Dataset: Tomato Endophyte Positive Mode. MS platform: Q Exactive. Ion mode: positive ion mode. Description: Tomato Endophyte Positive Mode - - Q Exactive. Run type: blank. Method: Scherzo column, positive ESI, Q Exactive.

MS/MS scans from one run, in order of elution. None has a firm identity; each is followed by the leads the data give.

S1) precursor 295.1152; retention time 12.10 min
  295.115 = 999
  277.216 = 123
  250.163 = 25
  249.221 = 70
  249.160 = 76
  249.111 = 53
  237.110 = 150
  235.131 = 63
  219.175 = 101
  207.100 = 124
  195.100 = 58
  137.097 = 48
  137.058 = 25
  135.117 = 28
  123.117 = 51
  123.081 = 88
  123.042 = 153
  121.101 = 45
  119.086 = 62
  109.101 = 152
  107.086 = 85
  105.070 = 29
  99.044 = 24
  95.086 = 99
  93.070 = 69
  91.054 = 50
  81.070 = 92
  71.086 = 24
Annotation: Ion formula probably C13H20NaO6+. This scan alone may not settle the call. Confidence 0.80.

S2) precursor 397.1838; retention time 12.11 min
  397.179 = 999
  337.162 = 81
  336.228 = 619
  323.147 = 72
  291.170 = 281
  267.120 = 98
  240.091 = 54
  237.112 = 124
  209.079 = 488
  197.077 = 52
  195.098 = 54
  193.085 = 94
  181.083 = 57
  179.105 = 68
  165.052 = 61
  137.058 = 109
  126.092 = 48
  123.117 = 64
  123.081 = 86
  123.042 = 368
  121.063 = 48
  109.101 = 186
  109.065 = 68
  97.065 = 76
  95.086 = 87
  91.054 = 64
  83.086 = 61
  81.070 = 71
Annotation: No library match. No confident formula. Mass differences fit C2H4O2 to 337.162. By mass alone: 123.117 C9H15+, 123.081 C8H11O+, 109.101 C8H13+, 109.065 C7H9O+, 97.065 C6H9O+, 95.086 C7H11+, 91.054 C7H7+, 81.070 C6H9+.

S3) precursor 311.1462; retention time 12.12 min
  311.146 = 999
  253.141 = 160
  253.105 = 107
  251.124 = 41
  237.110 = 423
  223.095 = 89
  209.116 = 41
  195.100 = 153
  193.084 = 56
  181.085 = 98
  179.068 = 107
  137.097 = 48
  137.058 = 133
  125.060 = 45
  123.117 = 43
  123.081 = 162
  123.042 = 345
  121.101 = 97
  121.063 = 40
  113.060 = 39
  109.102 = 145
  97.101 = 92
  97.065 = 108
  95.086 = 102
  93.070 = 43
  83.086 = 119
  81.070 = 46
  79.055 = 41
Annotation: Ion formula probably C14H24NaO6+. This scan alone may not settle the call. Confidence 0.73.

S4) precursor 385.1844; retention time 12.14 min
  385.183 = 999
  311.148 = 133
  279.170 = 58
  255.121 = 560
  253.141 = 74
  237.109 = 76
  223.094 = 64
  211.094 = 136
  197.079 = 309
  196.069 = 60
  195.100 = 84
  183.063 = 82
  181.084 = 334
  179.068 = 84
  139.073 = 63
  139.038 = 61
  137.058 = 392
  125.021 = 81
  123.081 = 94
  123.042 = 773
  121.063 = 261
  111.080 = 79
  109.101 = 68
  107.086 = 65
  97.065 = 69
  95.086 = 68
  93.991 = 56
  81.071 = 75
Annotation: Ion formula probably C17H30NaO8+. Another ion of the same compound would help confirm this. Confidence 0.77.

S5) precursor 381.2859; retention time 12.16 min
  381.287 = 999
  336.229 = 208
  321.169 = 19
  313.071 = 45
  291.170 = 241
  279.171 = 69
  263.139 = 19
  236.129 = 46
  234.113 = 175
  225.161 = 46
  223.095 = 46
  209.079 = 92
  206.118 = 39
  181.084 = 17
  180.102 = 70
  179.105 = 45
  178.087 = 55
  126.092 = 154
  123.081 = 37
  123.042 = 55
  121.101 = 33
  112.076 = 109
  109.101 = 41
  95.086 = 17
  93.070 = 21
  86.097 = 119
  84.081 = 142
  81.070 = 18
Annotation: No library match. No confident formula. Mass differences fit C2H7N to 336.229. By mass alone: 126.092 C7H12NO+, 123.081 C8H11O+, 121.101 C9H13+, 112.076 C6H10NO+, 109.101 C8H13+, 93.070 C7H9+, 86.097 C5H12N+, 84.081 C5H10N+. Commonly read as 86.097 (leucine or isoleucine immonium), 84.081 (lysine or pipecolate immonium), though other structures fit.

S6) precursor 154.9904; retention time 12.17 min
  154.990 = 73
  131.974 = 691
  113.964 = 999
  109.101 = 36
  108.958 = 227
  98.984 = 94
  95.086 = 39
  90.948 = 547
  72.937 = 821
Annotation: Likely inorganic or metal-containing ion. Confidence 0.80.

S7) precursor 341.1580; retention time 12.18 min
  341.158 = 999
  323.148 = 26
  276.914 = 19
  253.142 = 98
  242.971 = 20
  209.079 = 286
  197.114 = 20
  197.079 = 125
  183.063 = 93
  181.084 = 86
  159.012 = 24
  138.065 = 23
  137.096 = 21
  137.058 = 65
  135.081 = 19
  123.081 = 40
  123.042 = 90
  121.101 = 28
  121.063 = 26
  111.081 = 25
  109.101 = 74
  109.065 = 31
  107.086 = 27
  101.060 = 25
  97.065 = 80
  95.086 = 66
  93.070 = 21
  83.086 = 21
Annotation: Ion formula probably C15H26NaO7+. Confidence 0.60.

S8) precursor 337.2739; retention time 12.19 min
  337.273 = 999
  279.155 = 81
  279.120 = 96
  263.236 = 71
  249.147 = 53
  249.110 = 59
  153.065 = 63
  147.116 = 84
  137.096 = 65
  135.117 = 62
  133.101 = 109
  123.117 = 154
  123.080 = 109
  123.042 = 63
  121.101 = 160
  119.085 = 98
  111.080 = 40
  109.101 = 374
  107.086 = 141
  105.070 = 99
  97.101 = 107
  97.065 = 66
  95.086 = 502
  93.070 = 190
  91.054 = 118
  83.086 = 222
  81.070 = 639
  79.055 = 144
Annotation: A weak lead: MG 18:2, C21H38O4, [M+H-H2O]+. Confidence 0.57.

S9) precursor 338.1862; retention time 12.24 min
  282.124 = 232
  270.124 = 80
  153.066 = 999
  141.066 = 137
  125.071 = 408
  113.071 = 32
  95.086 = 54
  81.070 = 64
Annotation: Likely formula C20H23N3O2 ([M+H]+, ion C20H24N3O2+). Confidence 0.79.
Candidates for C20H23N3O2 [M+H]+, with the chance of each: Astepyrazinol A, COc1nc(C)c(=O)[nH]c1Cc1c[nH]c2c(CC=C(C)C)cccc12 50%; none of these 50%

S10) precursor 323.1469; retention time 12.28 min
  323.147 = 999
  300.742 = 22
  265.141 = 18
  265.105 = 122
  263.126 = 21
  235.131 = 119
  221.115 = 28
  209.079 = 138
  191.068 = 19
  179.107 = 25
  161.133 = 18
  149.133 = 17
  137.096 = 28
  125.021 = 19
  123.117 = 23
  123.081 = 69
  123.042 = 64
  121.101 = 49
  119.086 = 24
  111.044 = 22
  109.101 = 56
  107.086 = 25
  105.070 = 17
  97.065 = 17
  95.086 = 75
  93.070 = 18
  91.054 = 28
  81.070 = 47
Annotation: Ion formula probably C15H24NaO6+. Confidence 0.83.

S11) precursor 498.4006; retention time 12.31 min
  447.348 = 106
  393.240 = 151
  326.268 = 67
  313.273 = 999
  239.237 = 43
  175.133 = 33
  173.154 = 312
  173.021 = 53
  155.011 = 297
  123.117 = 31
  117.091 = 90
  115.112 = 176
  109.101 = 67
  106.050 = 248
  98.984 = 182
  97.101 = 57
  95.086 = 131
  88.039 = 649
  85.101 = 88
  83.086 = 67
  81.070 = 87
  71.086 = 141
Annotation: Ion formula C25H56NO8+; adduct and structure open. This scan alone may not settle the call. Much of the strong signal is not assigned to this ion.

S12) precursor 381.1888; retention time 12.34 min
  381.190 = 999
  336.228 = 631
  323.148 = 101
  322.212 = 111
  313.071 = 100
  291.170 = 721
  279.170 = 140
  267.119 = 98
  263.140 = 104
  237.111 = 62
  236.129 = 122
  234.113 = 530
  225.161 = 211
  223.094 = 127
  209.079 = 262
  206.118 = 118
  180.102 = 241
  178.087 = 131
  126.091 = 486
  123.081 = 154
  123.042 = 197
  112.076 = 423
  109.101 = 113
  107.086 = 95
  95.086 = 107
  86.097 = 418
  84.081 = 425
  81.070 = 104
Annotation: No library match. No confident formula. By mass alone: 126.091 C7H12NO+, 123.081 C8H11O+, 112.076 C6H10NO+, 109.101 C8H13+, 95.086 C7H11+, 86.097 C5H12N+, 84.081 C5H10N+, 81.070 C6H9+. Commonly read as 86.097 (leucine or isoleucine immonium), 84.081 (lysine or pipecolate immonium), though other structures fit.

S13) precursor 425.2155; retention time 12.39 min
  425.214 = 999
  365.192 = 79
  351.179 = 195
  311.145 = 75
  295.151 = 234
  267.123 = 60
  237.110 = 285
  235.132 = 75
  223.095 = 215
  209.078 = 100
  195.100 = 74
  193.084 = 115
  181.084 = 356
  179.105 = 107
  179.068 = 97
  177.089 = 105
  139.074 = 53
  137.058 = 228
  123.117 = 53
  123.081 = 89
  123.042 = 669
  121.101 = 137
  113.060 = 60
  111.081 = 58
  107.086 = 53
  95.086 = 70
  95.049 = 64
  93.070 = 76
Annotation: Fragment formulas: 295.151 C14H24NaO5+, 237.110 C11H18NaO4+, 223.095 C10H16NaO4+, 181.084 C8H14NaO3+, 137.058 C6H10NaO2+, 123.042 C5H8NaO2+. Likely formula C20H34O8 ([M+Na]+, ion C20H34NaO8+). Confidence 0.86.

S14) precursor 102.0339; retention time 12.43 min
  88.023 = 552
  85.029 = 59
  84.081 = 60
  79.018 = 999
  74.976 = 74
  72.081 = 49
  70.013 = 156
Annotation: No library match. No confident formula.

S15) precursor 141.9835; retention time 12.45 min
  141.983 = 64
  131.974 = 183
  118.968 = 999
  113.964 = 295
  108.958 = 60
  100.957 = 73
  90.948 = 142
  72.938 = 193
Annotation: Likely inorganic or metal-containing ion. Confidence 0.80.

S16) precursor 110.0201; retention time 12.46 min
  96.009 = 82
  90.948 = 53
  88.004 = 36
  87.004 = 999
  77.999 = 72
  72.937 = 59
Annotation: Probably not a sample metabolite as such: magnesium adduct ion, MgC2H4N3O+. Confidence 0.92.

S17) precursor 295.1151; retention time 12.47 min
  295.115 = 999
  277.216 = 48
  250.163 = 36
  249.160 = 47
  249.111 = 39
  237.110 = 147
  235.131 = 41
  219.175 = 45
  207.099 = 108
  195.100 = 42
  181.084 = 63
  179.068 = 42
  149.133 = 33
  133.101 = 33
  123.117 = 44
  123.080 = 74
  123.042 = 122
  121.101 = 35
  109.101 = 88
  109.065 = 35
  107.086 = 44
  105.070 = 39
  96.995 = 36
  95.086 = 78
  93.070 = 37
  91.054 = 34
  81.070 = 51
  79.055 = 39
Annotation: Ion formula probably C13H20NaO6+. This scan alone may not settle the call. Confidence 0.71.

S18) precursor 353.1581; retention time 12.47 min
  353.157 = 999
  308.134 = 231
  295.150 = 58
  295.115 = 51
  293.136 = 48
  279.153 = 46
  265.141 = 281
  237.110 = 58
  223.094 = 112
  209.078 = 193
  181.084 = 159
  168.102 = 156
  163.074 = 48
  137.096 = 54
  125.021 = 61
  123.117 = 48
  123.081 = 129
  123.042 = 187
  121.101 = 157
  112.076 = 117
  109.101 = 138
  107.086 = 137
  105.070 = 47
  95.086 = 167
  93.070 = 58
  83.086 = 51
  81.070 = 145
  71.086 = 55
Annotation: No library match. No confident formula. Mass differences fit C2H4O2 to 293.136. By mass alone: 123.081 C8H11O+, 121.101 C9H13+, 112.076 C6H10NO+, 109.101 C8H13+, 107.086 C8H11+, 95.086 C7H11+, 93.070 C7H9+, 81.070 C6H9+.

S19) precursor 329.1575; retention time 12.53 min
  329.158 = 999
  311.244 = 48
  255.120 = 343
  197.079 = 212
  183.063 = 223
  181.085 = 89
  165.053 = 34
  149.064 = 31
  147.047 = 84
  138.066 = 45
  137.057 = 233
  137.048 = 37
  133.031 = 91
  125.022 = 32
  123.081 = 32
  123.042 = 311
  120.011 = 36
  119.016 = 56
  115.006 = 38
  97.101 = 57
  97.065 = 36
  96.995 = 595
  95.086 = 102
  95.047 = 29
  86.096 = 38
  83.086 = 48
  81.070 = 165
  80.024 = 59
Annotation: Ion formula probably C14H26NaO7+. Another ion of the same compound would help confirm this. Confidence 0.56.
